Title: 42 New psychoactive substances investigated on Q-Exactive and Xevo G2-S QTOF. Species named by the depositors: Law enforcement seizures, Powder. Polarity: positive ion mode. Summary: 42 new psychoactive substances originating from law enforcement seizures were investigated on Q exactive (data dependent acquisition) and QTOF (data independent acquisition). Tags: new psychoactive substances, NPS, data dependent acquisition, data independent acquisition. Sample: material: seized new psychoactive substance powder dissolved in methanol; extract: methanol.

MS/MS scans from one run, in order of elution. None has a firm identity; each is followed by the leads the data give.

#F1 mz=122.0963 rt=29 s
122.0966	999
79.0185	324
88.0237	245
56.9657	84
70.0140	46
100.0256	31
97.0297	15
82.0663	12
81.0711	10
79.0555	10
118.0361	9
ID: Tentative composition C8H12N+. This scan alone may not settle the call.

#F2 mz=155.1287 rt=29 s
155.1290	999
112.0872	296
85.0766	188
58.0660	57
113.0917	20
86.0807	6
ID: Tentatively 1,3,6,8-tetrazatricyclo[4.3.1.13,8]undecane, C1CN2CN3CN1CN(C2)C3 or a related isomer (C7H14N4, [M+H]+). (p = 0.50).
Peaks:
  155.1290 = precursor
  112.0872 = C5H10N3+ loss of C2H5N
  85.0766 = C4H9N2+ loss of C3H6N2
  58.0660 = C3H8N+ loss of C4H7N3
Candidates, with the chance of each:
  1,3,6,8-tetrazatricyclo[4.3.1.13,8]undecane, C1CN2CN3CN1CN(C2)C3 as [M+H]+, p=0.39
  2-methyl-1,3,5,7-tetrazatricyclo[3.3.1.13,7]decane, CC1N2CN3CN(C2)CN1C3 as [M+H]+, p=0.08
  1-methyl-3,5,7-triaza-1-azoniatricyclo[3.3.1.13,7]decane, C[N+]12CN3CN(CN(C3)C1)C2 as [M]+, p=0.05
  none of these, p=0.48

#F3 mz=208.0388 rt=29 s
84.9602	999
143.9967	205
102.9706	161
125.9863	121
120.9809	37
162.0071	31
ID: Probably not a sample metabolite as such: calcium adduct ion, CaC7H10N3O2+. (p = 0.80)

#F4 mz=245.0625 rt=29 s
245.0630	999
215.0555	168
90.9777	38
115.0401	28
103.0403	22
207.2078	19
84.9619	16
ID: Ranked ion formulas (unconfirmed): C8H14NaO7+ 0.21.

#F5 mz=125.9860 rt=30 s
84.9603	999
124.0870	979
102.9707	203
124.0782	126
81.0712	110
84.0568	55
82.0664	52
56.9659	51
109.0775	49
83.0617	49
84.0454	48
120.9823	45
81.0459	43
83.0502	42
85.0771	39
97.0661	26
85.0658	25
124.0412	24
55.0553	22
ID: No annotation.

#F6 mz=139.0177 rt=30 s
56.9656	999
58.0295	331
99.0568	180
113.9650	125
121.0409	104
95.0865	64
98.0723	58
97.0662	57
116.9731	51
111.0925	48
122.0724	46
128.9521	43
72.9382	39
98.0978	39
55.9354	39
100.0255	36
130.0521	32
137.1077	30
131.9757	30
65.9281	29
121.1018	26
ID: Probably not a sample metabolite as such: calcium adduct ion, CaC4H7N2O+. This scan alone may not settle the call. (p = 0.77)

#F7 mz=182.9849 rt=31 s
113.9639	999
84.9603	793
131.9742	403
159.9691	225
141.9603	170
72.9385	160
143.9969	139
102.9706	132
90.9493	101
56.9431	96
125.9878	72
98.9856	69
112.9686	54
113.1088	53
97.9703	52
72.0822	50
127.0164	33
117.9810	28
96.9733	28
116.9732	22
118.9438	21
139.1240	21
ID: Likely inorganic or metal-containing ion. (p = 0.80)

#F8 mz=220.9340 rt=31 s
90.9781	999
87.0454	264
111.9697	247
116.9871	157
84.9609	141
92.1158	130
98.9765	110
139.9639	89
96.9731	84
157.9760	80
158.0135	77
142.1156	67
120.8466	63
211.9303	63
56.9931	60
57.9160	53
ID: Likely inorganic or metal-containing ion. (p = 0.80)

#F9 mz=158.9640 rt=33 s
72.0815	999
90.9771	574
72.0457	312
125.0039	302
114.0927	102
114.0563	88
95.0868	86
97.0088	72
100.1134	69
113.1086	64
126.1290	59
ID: No annotation.

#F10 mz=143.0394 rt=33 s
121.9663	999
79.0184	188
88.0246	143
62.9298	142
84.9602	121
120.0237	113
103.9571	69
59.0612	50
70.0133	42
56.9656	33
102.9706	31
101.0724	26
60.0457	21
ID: Unknown.

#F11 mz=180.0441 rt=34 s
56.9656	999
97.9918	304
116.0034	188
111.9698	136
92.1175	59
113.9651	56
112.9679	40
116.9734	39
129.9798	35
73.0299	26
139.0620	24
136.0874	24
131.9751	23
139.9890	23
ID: Probably not a sample metabolite as such: calcium adduct ion, CaC6H10N3O+. (p = 0.90)

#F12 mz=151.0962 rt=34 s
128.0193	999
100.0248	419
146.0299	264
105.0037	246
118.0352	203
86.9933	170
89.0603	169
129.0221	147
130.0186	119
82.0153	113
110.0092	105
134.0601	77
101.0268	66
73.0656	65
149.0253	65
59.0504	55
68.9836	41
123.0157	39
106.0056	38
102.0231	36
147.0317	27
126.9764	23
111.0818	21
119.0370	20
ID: The ion is C6H15O4+. Some main peaks are unassigned, so the spectrum may be mixed.

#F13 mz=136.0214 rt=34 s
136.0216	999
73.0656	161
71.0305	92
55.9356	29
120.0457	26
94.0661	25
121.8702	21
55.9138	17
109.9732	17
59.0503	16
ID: By mass alone: 59.0503 C3H7O+.

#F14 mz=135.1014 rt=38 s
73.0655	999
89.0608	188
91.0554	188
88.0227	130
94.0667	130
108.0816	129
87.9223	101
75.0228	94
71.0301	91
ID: [M+H]+ of C6H14O3; best candidate, uncertain: 2-(2-Ethoxyethoxy)ethanol, CCOCCOCCO. Class: Organooxygen compounds. This scan alone may not settle the call. (p = 0.63).
Peaks:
  89.0608 = C4H9O2+ loss of C2H6O
  73.0655 = C4H9O+ loss of C2H6O2
Candidates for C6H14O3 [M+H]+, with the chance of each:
  2-(2-Ethoxyethoxy)ethanol, CCOCCOCCO, p=0.63
  none of these, p=0.37

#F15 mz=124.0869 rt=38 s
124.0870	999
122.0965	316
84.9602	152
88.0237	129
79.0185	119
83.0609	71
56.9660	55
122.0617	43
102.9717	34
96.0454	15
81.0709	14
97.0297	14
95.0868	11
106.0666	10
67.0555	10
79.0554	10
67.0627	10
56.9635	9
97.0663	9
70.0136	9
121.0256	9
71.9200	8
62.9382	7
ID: Tentative composition C6H10N3+.
